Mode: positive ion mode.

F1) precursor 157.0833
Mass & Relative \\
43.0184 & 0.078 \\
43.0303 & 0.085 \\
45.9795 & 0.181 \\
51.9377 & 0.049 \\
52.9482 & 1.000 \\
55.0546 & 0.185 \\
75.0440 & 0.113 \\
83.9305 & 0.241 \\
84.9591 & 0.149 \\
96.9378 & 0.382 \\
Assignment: Likely inorganic or metal-containing ion. (p = 0.80).

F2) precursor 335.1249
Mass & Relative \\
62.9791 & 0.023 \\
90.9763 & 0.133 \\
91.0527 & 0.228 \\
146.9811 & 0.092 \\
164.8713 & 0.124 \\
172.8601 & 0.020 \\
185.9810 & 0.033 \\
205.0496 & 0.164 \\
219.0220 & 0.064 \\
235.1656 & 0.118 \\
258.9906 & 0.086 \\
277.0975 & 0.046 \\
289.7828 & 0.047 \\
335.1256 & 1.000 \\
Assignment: Ion formula probably C19H20NaO4+.

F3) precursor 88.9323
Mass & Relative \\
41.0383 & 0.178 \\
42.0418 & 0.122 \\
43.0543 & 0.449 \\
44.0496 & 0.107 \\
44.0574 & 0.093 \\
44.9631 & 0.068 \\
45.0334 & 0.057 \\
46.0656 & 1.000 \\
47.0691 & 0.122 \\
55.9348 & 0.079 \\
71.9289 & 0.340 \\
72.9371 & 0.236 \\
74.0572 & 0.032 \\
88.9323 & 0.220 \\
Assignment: Probably not a sample metabolite as such: iron adduct ion, FeHO2+. (p = 0.97).

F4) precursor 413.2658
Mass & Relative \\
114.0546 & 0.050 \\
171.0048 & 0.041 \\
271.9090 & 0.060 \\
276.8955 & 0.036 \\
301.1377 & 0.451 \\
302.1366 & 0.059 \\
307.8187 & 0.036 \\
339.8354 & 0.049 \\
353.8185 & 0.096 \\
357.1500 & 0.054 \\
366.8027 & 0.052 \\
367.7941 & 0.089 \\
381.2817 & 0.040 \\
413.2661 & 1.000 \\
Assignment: Composition C24H38NaO4+; not identified further.

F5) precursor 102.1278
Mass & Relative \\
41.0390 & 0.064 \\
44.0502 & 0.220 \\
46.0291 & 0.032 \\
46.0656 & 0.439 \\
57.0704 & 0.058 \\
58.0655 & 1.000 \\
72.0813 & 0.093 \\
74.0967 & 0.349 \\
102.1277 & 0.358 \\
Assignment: [M+H]+ of C6H15N, probably Triethylamine, CCN(CC)CC. Class: Organonitrogen compounds. (p = 0.80).
Peak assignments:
  m/z 102.1277 precursor
  m/z 74.0967 C4H12N+ (C2H4 lost)
  m/z 72.0813 C4H10N+ (C2H6 lost)
  m/z 58.0655 C3H8N+ (C3H8 lost)
  m/z 57.0704 C4H9+ (C2H7N lost)
  m/z 46.0656 C2H8N+ (C4H8 lost)
  m/z 44.0502 C2H6N+ (C4H10 lost)
  m/z 41.0390 C3H5+ (C3H11N lost)
Chance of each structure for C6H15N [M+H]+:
  Triethylamine, CCN(CC)CC, p=0.80
  not listed, p=0.20

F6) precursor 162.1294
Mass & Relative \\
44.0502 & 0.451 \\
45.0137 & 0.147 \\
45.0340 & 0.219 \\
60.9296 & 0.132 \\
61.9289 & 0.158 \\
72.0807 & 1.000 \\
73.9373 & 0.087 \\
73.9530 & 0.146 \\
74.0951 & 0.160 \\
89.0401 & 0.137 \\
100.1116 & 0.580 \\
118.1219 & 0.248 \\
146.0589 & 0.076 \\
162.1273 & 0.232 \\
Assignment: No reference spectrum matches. No formula scored well. Low-mass fragments fit 100.1116 C6H14N+, 72.0807 C4H10N+, 44.0502 C2H6N+.

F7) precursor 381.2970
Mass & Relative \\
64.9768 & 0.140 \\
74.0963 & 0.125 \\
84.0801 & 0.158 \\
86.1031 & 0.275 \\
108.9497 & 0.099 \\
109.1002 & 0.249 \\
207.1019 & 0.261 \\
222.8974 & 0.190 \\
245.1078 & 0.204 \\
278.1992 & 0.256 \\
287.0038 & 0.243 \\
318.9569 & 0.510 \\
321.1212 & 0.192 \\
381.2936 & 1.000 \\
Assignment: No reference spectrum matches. No formula scored well. Low-mass fragments fit 109.1002 C8H13+, 84.0801 C5H10N+, 74.0963 C4H12N+. Often a marker: 84.0801 (lysine or pipecolate immonium); isomers are possible.

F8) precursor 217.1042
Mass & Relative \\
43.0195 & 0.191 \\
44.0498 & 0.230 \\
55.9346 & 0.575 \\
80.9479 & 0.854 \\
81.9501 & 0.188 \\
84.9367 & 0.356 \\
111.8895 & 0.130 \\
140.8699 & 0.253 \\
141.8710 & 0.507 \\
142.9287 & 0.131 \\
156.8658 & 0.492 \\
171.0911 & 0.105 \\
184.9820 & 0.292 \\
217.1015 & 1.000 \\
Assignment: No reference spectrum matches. No formula scored well.

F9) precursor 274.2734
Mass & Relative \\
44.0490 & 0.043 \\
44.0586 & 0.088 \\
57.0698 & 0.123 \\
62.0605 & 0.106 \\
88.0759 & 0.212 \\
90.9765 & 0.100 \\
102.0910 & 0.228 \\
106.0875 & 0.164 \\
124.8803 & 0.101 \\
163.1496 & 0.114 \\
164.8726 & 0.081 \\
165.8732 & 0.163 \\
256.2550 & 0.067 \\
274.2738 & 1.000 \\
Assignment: [M+H]+ of C16H35NO2; a weak lead is Lauryldiethanolamine, CCCCCCCCCCCCN(CCO)CCO or something close to it.

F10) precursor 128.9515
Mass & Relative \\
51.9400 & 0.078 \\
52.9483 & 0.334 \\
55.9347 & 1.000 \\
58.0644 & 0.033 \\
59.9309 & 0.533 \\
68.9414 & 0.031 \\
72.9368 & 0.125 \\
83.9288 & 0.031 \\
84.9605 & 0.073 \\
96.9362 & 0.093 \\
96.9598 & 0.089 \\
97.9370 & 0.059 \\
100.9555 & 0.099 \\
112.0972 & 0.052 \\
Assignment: Likely inorganic or metal-containing ion. (p = 0.80).

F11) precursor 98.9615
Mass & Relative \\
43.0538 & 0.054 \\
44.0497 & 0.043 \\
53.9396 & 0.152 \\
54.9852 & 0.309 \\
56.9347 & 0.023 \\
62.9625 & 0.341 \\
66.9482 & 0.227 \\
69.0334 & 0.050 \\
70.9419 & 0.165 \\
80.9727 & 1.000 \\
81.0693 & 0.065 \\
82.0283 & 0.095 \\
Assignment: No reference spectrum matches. No formula scored well. Losses from the precursor: CH3NO to 53.9396.

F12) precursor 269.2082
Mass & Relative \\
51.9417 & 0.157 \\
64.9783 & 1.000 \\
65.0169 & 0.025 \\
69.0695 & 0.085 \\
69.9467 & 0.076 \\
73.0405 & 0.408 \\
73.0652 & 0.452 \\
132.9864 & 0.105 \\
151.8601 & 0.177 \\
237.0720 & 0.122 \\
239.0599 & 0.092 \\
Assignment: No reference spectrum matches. No formula scored well. Low-mass fragments fit 73.0652 C4H9O+, 69.0695 C5H9+.

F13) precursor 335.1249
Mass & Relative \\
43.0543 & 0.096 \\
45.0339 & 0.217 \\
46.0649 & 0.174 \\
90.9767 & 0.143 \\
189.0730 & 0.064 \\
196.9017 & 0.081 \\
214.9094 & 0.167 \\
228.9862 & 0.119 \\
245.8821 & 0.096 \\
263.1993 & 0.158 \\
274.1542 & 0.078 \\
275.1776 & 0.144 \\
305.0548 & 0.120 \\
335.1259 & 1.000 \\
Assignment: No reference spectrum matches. No formula scored well. Low-mass fragments fit 46.0649 C2H8N+, 45.0339 C2H5O+, 43.0543 C3H7+.

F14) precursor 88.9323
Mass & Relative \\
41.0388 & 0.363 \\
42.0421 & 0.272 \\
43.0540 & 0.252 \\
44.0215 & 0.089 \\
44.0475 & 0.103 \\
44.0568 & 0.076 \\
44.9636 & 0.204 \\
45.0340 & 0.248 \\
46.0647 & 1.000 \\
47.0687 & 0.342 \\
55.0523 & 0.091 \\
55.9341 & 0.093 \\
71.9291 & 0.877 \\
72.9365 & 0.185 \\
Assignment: Probably not a sample metabolite as such: iron adduct ion, FeHO2+. (p = 0.97).

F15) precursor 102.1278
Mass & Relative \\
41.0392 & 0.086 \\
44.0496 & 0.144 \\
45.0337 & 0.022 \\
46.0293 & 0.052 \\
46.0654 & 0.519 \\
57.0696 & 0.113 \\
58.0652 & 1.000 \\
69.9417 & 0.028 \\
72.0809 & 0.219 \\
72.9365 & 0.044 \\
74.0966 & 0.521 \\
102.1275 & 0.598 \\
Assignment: [M+H]+ of C6H15N, probably Triethylamine, CCN(CC)CC. (p = 0.80).
Peak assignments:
  m/z 102.1275 precursor
  m/z 74.0966 C4H12N+ (C2H4 lost)
  m/z 72.0809 C4H10N+ (C2H6 lost)
  m/z 58.0652 C3H8N+ (C3H8 lost)
  m/z 57.0696 C4H9+ (C2H7N lost)
  m/z 46.0654 C2H8N+ (C4H8 lost)
  m/z 44.0496 C2H6N+ (C4H10 lost)
  m/z 41.0392 C3H5+ (C3H11N lost)
Chance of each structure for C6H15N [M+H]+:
  Triethylamine, CCN(CC)CC, p=0.80
  not listed, p=0.20

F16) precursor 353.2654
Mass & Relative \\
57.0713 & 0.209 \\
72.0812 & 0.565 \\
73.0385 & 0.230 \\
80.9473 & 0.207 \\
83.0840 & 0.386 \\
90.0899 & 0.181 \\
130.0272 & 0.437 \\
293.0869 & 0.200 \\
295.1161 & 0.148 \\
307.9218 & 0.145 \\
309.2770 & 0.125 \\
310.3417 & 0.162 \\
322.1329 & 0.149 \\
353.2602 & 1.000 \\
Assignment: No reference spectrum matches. No formula scored well. Low-mass fragments fit 73.0385 C2H5N2O+, 72.0812 C4H10N+.

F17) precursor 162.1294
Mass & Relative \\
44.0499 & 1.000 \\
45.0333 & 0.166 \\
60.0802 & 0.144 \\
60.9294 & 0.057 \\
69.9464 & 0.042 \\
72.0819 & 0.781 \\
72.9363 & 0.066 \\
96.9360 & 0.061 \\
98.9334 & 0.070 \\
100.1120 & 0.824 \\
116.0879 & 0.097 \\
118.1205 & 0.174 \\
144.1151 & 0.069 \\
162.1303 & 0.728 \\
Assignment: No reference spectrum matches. No formula scored well. Low-mass fragments fit 100.1120 C6H14N+, 60.0802 C3H10N+, 44.0499 C2H6N+.

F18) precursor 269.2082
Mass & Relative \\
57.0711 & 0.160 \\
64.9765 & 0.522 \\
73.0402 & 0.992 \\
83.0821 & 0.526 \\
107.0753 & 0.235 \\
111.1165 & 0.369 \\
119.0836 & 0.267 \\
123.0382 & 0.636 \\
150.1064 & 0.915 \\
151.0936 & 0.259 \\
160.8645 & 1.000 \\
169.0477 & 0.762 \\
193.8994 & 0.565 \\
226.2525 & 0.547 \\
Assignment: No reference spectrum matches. No formula scored well.

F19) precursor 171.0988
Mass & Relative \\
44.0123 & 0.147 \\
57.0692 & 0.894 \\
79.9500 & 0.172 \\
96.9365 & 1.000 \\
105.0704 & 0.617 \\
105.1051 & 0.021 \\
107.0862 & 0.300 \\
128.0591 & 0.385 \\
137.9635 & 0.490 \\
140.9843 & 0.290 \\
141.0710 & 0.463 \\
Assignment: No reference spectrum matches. No formula scored well. Low-mass fragments fit 57.0692 C4H9+.

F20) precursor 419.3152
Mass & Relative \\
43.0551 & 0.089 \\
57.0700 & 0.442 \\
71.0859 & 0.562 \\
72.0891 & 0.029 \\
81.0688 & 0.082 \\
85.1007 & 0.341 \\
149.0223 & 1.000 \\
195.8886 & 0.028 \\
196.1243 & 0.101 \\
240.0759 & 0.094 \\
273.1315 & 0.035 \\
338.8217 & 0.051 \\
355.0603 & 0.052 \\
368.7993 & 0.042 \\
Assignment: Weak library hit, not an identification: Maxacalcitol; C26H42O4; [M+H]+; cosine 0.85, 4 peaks. Tentative formulas, best first: C26H43O4+ (score 0.84, explains 63%). If right, neutral C26H42O4, [M+H]+. Assuming C26H43O4+: assigned ions: 149.0223 C8H5O3+, 85.1007 C6H13+, 81.0688 C6H9+, 71.0859 C5H11+, 57.0700 C4H9+, 43.0551 C3H7+.

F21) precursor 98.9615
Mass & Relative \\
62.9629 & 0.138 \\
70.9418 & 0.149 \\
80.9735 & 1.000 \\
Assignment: Likely inorganic or metal-containing ion. (p = 0.80).

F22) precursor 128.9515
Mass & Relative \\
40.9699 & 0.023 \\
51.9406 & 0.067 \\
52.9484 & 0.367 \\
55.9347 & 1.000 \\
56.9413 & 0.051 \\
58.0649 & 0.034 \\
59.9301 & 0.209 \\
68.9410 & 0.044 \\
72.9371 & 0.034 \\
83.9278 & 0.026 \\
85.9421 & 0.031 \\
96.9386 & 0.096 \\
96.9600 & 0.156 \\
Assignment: Likely inorganic or metal-containing ion. (p = 0.80).

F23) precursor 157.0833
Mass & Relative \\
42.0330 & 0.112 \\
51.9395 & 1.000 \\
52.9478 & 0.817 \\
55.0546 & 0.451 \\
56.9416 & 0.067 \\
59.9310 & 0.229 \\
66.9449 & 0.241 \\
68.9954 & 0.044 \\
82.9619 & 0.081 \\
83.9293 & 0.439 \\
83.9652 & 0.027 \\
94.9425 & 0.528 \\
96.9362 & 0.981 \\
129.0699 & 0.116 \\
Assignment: Likely inorganic or metal-containing ion. (p = 0.80).

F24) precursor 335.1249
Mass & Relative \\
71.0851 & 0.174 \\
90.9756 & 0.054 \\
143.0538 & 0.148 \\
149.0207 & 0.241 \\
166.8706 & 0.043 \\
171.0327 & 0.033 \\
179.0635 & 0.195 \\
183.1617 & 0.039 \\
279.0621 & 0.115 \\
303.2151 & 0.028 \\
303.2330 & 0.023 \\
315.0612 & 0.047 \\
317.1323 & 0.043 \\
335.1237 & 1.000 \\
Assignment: Ion formula probably C19H20NaO4+.

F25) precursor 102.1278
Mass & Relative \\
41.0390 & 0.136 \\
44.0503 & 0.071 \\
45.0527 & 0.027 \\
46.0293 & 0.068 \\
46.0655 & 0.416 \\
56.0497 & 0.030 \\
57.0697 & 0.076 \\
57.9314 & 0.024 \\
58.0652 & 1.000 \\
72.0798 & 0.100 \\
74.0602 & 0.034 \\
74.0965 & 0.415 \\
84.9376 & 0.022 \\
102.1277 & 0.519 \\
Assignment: [M+H]+ of C6H15N, probably Triethylamine, CCN(CC)CC. (p = 0.80).
Peak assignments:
  m/z 102.1277 precursor
  m/z 74.0965 C4H12N+ (C2H4 lost)
  m/z 72.0798 C4H10N+ (C2H6 lost)
  m/z 58.0652 C3H8N+ (C3H8 lost)
  m/z 57.0697 C4H9+ (C2H7N lost)
  m/z 46.0655 C2H8N+ (C4H8 lost)
  m/z 44.0503 C2H6N+ (C4H10 lost)
  m/z 41.0390 C3H5+ (C3H11N lost)
Chance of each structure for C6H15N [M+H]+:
  Triethylamine, CCN(CC)CC, p=0.80
  not listed, p=0.20

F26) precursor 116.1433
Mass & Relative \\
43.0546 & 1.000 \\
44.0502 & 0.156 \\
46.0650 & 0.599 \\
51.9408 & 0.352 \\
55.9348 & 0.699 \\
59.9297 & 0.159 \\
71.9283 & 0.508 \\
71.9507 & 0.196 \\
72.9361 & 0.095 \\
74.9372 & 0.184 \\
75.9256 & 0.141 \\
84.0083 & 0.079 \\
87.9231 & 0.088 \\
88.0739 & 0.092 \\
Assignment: C7H18N+; most likely C7H17N as [M+H]+. No structure assigned. Much of the strong signal is not assigned to this ion.

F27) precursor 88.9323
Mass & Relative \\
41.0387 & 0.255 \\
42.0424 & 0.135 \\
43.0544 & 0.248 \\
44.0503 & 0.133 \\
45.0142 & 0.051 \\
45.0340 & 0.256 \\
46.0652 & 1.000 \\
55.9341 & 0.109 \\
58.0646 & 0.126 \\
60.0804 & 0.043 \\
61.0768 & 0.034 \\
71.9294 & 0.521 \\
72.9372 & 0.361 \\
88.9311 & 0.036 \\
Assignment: Probably not a sample metabolite as such: iron adduct ion, FeHO2+. (p = 0.97).

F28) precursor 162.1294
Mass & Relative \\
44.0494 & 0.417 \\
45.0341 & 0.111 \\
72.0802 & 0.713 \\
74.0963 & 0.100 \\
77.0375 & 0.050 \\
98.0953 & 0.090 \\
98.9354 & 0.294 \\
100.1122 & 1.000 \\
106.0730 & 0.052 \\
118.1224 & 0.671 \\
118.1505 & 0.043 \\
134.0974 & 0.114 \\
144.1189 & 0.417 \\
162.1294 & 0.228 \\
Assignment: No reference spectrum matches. No formula scored well. Losses from the precursor: H2O to 144.1189, C2H4 to 134.0974. Low-mass fragments fit 100.1122 C6H14N+, 74.0963 C4H12N+, 72.0802 C4H10N+, 44.0494 C2H6N+.

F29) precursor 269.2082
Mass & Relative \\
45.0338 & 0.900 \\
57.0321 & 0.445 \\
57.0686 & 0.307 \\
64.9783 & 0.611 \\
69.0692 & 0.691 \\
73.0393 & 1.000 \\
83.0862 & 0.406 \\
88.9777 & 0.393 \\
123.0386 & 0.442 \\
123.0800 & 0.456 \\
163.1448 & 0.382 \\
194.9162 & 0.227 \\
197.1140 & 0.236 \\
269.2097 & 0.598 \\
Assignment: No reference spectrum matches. No formula scored well. Low-mass fragments fit 69.0692 C5H9+, 45.0338 C2H5O+.

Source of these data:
Source: Homo sapiens
Instrument: 6545 Q-TOF LC/MS
Study design: The study tests how chromatographic conditions affect compound identification in untargeted metabolomics of human samples. HILIC and reversed-phase LC were compared while varying injection volume, sample dilution, gradient length and iterative acquisition.
Dataset: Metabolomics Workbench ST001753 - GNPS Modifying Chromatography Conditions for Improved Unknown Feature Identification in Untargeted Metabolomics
